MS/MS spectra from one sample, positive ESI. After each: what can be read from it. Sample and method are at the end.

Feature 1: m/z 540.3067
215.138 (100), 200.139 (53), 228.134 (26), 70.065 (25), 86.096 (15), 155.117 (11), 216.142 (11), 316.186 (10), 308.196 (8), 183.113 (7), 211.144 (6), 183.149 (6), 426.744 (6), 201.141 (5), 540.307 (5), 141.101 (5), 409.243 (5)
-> Fragments with one fitting formula: 86.096 C5H12N+, 70.065 C4H8N+. Often a marker: 86.096 (leucine or isoleucine immonium), 70.065 (proline immonium); isomers are possible. No formula scored well. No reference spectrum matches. Retention 4.6 min.

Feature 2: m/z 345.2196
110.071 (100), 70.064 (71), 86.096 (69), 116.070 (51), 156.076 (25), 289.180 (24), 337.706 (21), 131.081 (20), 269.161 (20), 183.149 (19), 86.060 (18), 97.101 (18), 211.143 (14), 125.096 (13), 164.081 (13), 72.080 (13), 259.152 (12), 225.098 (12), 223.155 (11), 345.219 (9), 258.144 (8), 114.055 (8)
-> Fragments with one fitting formula: 131.081 C5H11N2O2+, 116.070 C5H10NO2+, 114.055 C5H8NO2+, 110.071 C5H8N3+, 97.101 C7H13+, 86.096 C5H12N+, 86.060 C4H8NO+, 72.080 C4H10N+, 70.064 C4H8N+. Often a marker: 110.071 (histidine immonium), 86.096 (leucine or isoleucine immonium), 70.064 (proline immonium); isomers are possible. No formula scored well. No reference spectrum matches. Retention 4.4 min.

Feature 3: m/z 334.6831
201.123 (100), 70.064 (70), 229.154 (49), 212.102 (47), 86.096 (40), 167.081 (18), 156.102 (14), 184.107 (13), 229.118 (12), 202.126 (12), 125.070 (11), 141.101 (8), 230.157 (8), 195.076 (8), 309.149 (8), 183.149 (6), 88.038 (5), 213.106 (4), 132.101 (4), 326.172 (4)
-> Fragments with one fitting formula: 86.096 C5H12N+, 70.064 C4H8N+. Often a marker: 86.096 (leucine or isoleucine immonium), 70.064 (proline immonium); isomers are possible. No formula scored well. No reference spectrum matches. Retention 4.4 min.

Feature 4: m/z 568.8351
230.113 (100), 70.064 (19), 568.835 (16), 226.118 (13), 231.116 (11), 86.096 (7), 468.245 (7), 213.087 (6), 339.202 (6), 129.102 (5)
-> Fragments with one fitting formula: 86.096 C5H12N+, 70.064 C4H8N+. Often a marker: 70.064 (proline immonium); isomers are possible. No formula scored well. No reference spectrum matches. Retention 4.4 min.

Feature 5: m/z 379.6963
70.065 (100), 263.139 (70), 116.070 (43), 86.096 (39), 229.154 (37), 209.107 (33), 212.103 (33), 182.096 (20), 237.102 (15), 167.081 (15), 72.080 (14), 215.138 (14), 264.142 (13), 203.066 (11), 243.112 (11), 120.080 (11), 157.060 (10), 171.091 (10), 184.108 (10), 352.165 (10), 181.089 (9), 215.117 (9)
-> Fragments with one fitting formula: 171.091 C11H11N2+, 120.080 C8H10N+, 116.070 C5H10NO2+, 86.096 C5H12N+, 72.080 C4H10N+, 70.065 C4H8N+. Often a marker: 86.096 (leucine or isoleucine immonium), 70.065 (proline immonium); isomers are possible. No formula scored well. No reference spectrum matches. Retention 4.3 min.

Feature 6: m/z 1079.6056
1079.609 (100, C49H83N12O15+ (precursor)), 852.481 (34), 308.197 (18, C16H26N3O3+), 638.351 (17), 853.484 (14), 409.244 (11), 228.134 (8, C10H18N3O3+), 537.304 (7), 639.353 (6), 325.187 (6), 215.139 (6, C10H19N2O3+), 865.476 (5), 200.138 (5, C9H18N3O2+), 620.341 (4), 391.233 (4), 854.486 (4), 309.200 (3), 316.186 (3), 765.416 (2), 636.373 (2), 280.202 (2, C15H26N3O2+), 764.429 (2)
-> [M+H]+ of C49H82N12O15; a weak lead is CCC(C)C(NC(=O)C(N)CC(N)=O)C(=O)N1CCCC1C(=O)N1CCCC1C(=O)NC(CC(C)C)C(=O)NC(C(=O)NC(CCC(N)=O)C(=O)NC(C(=O)N1CCCC1C(=O)NC(C(=O)O)C(C)C)C(C)O)C(C)O or something close to it. Retention 4.8 min.
Structure candidates for C49H82N12O15 [M+H]+, most likely first: CCC(C)C(NC(=O)C(N)CC(N)=O)C(=O)N1CCCC1C(=O)N1CCCC1C(=O)NC(CC(C)C)C(=O)NC(C(=O)NC(CCC(N)=O)C(=O)NC(C(=O)N1CCCC1C(=O)NC(C(=O)O)C(C)C)C(C)O)C(C)O (0.23); not listed (0.77)

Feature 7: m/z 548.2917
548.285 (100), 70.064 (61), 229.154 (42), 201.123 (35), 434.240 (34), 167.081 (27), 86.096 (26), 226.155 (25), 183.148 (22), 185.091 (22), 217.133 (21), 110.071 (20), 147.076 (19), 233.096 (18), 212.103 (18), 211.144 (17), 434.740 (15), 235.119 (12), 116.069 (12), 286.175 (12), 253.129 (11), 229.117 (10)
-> Fragments with one fitting formula: 116.069 C5H10NO2+, 110.071 C5H8N3+, 86.096 C5H12N+, 70.064 C4H8N+. Often a marker: 110.071 (histidine immonium), 86.096 (leucine or isoleucine immonium), 70.064 (proline immonium); isomers are possible. No formula scored well. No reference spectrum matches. Retention 4.4 min.

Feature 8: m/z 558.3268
360.191 (100, C19H26N3O4+), 263.138 (56, C14H19N2O3+), 361.194 (20), 70.064 (19, C4H8N+), 558.327 (7, C29H44N5O6+ (precursor)), 264.142 (7), 171.149 (5, C9H19N2O+), 126.054 (5, C6H8NO2+)
-> Likely CC(C)C(N)C(=O)NC(C(=O)N1CCCC1C(=O)N1CCCC1C(=O)NC(Cc1ccccc1)C(=O)O)C(C)C or a close isomer (C29H43N5O6, [M+H]+). Likely class: Polypeptides. Retention 4.4 min.
Structure candidates for C29H43N5O6 [M+H]+, most likely first: CC(C)C(N)C(=O)NC(C(=O)N1CCCC1C(=O)N1CCCC1C(=O)NC(Cc1ccccc1)C(=O)O)C(C)C (0.79); not listed (0.21)

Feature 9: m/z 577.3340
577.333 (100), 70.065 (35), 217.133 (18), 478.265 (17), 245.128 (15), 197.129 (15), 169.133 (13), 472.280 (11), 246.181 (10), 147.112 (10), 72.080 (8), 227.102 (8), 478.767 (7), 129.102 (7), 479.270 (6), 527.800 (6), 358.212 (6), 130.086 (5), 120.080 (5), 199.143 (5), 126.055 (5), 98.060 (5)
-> Fragments with one fitting formula: 147.112 C6H15N2O2+, 120.080 C8H10N+, 72.080 C4H10N+, 70.065 C4H8N+. Often a marker: 120.080 (phenylalanine immonium), 70.065 (proline immonium); isomers are possible. No formula scored well. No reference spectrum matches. Retention 4.6 min.

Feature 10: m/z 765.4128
765.413 (100, C35H57N8O11+ (precursor)), 275.186 (32), 159.091 (24, C10H11N2+), 362.219 (15), 493.240 (9), 89.107 (9, C4H13N2+), 72.080 (8, C4H10N+), 230.165 (8, C14H20N3+), 86.060 (7, C4H8NO+), 258.160 (7, C15H20N3O+), 491.234 (6), 246.123 (5, C13H16N3O2+), 131.081 (5, C5H11N2O2+), 276.189 (5), 244.129 (4), 170.060 (4, C11H8NO+), 473.222 (3), 274.119 (3, C14H16N3O3+), 244.092 (3), 363.222 (3), 404.203 (3), 70.065 (3, C4H8N+)
-> Ion formula probably C35H57N8O11+. Retention 4.7 min.

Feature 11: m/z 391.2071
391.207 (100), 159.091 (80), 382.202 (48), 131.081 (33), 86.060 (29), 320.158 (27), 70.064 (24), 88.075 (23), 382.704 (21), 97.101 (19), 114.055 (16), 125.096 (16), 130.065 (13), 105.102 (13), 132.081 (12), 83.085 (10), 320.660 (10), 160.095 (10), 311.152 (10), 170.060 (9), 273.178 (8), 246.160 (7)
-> Fragments with one fitting formula: 159.091 C10H11N2+, 132.081 C9H10N+, 131.081 C5H11N2O2+, 130.065 C9H8N+, 114.055 C5H8NO2+, 105.102 C4H13N2O+, 97.101 C7H13+, 88.075 C4H10NO+, 86.060 C4H8NO+, 83.085 C6H11+, 70.064 C4H8N+. Often a marker: 159.091 (tryptophan immonium), 130.065 (indole methylene), 70.064 (proline immonium); isomers are possible. No formula scored well. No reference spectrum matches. Retention 4.6 min.

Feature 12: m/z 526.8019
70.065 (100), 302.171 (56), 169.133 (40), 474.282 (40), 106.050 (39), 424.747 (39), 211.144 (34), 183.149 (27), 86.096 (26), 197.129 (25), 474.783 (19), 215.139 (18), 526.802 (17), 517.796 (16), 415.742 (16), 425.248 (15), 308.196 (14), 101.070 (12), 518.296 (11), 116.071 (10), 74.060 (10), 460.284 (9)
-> Fragments with one fitting formula: 116.071 C5H10NO2+, 106.050 C3H8NO3+, 101.070 C4H9N2O+, 86.096 C5H12N+, 74.060 C3H8NO+, 70.065 C4H8N+. Often a marker: 86.096 (leucine or isoleucine immonium), 70.065 (proline immonium); isomers are possible. No formula scored well. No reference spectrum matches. Retention 4.3 min.

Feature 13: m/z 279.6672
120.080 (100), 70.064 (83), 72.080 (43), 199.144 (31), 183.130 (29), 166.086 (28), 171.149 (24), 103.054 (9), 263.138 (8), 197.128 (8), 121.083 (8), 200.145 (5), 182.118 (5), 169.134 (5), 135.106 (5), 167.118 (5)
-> Fragments with one fitting formula: 72.080 C4H10N+, 70.064 C4H8N+. Often a marker: 70.064 (proline immonium); isomers are possible. No formula scored well. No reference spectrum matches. Retention 4.4 min.

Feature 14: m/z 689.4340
229.154 (100, C11H21N2O3+), 689.433 (69, C34H57N8O7+ (precursor)), 223.155 (55), 110.071 (34, C5H8N3+), 251.150 (30, C12H19N4O2+), 183.149 (19, C10H19N2O+), 70.065 (16, C4H8N+), 211.144 (16, C11H19N2O2+), 230.158 (12), 249.098 (11), 178.134 (9, C10H16N3+), 687.381 (8), 224.157 (7), 138.066 (7, C6H8N3O+), 221.103 (5, C10H13N4O2+), 86.096 (5, C5H12N+), 252.152 (4)
-> [M+H]+ of C34H56N8O7; a weak lead is CC(C)CC(NC(=O)C1CCCN1C(=O)C(CC(C)C)NC(=O)C1CCCN1C(=O)C(CC(C)C)NC(=O)C(N)Cc1cnc[nH]1)C(=O)O or something close to it. Retention 4.6 min.
Structure candidates for C34H56N8O7 [M+H]+, most likely first: CC(C)CC(NC(=O)C1CCCN1C(=O)C(CC(C)C)NC(=O)C1CCCN1C(=O)C(CC(C)C)NC(=O)C(N)Cc1cnc[nH]1)C(=O)O (0.31); CC(C)CC(N)C(=O)NC(Cc1cnc[nH]1)C(=O)NC(CC(C)C)C(=O)N1CCCC1C(=O)NC(CC(C)C)C(=O)N1CCCC1C(=O)O (0.04); not listed (0.65)

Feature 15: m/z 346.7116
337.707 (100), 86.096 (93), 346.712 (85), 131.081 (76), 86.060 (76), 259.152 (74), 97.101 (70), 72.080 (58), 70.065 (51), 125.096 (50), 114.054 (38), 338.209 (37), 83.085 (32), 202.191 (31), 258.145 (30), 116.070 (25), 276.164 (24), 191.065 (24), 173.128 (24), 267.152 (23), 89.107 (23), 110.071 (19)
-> Fragments with one fitting formula: 131.081 C5H11N2O2+, 116.070 C5H10NO2+, 114.054 C5H8NO2+, 97.101 C7H13+, 89.107 C4H13N2+, 86.096 C5H12N+, 86.060 C4H8NO+, 83.085 C6H11+, 72.080 C4H10N+, 70.065 C4H8N+. Often a marker: 86.096 (leucine or isoleucine immonium), 70.065 (proline immonium); isomers are possible. No formula scored well. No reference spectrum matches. Retention 4.3 min.

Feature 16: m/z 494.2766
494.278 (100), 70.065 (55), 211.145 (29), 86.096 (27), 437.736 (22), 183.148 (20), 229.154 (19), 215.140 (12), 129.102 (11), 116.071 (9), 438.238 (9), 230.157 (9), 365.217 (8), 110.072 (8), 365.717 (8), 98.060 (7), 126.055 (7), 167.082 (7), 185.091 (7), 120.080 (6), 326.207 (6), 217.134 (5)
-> Fragments with one fitting formula: 126.055 C6H8NO2+, 116.071 C5H10NO2+, 86.096 C5H12N+, 70.065 C4H8N+. Often a marker: 86.096 (leucine or isoleucine immonium), 70.065 (proline immonium); isomers are possible. No formula scored well. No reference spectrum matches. Retention 4.5 min.

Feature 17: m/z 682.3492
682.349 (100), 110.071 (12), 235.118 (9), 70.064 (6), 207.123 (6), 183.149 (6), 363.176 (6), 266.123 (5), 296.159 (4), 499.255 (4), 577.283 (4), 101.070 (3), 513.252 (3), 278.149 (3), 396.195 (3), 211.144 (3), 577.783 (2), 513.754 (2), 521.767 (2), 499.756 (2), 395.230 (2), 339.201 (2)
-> Fragments with one fitting formula: 101.070 C4H9N2O+, 70.064 C4H8N+. Often a marker: 70.064 (proline immonium); isomers are possible. No formula scored well. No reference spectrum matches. Retention 4.4 min.

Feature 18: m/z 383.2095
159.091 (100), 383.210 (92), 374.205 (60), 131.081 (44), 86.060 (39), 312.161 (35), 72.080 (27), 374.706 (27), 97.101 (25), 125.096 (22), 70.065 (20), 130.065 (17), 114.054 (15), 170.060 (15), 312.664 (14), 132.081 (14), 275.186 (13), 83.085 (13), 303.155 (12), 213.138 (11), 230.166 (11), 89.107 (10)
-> Fragments with one fitting formula: 159.091 C10H11N2+, 132.081 C9H10N+, 131.081 C5H11N2O2+, 130.065 C9H8N+, 114.054 C5H8NO2+, 97.101 C7H13+, 89.107 C4H13N2+, 86.060 C4H8NO+, 83.085 C6H11+, 72.080 C4H10N+, 70.065 C4H8N+. Often a marker: 159.091 (tryptophan immonium), 130.065 (indole methylene), 70.065 (proline immonium); isomers are possible. No formula scored well. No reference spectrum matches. Retention 4.7 min.

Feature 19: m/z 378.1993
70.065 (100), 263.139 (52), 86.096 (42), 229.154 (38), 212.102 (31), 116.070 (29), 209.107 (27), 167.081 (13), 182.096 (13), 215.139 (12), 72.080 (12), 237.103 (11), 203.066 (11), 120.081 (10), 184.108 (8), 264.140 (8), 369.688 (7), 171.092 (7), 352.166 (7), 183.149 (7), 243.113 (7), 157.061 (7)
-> Fragments with one fitting formula: 120.081 C8H10N+, 116.070 C5H10NO2+, 86.096 C5H12N+, 72.080 C4H10N+, 70.065 C4H8N+. Often a marker: 86.096 (leucine or isoleucine immonium), 70.065 (proline immonium); isomers are possible. No formula scored well. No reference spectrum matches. Retention 4.3 min.

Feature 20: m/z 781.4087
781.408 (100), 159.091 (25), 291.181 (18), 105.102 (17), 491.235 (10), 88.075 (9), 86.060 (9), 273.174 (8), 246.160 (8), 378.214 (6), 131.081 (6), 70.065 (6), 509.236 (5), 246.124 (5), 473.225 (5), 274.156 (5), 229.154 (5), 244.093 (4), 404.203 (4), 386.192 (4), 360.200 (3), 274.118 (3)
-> Fragments with one fitting formula: 159.091 C10H11N2+, 105.102 C4H13N2O+, 88.075 C4H10NO+, 86.060 C4H8NO+, 70.065 C4H8N+. Often a marker: 159.091 (tryptophan immonium), 70.065 (proline immonium); isomers are possible. No formula scored well. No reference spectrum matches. Retention 4.7 min.

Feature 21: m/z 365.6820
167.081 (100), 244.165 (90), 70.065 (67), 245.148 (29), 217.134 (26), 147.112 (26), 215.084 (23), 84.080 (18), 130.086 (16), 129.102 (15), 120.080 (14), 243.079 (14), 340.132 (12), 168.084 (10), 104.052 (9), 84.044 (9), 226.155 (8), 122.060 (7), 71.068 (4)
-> Fragments with one fitting formula: 147.112 C6H15N2O2+, 120.080 C8H10N+, 84.080 C5H10N+, 84.044 C4H6NO+, 70.065 C4H8N+. Often a marker: 84.080 (lysine or pipecolate immonium), 70.065 (proline immonium); isomers are possible. No formula scored well. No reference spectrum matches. Retention 4.5 min.

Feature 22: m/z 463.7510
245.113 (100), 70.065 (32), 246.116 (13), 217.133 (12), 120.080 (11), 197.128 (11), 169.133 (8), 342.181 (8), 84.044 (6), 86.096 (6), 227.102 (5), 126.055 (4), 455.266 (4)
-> Fragments with one fitting formula: 120.080 C8H10N+, 86.096 C5H12N+, 84.044 C4H6NO+, 70.065 C4H8N+. Often a marker: 70.065 (proline immonium); isomers are possible. No formula scored well. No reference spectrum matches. Retention 4.6 min.

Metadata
Source: Burkholderia
MS platform: impact
Preparation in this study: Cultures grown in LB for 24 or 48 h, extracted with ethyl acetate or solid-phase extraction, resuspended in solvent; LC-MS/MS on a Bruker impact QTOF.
Extract: solid-phase extraction
Medium: LB
Time: 48 h
Dataset: Burkholderia trimethoprim LB
Keywords: Burkholderia, Trimethoprim
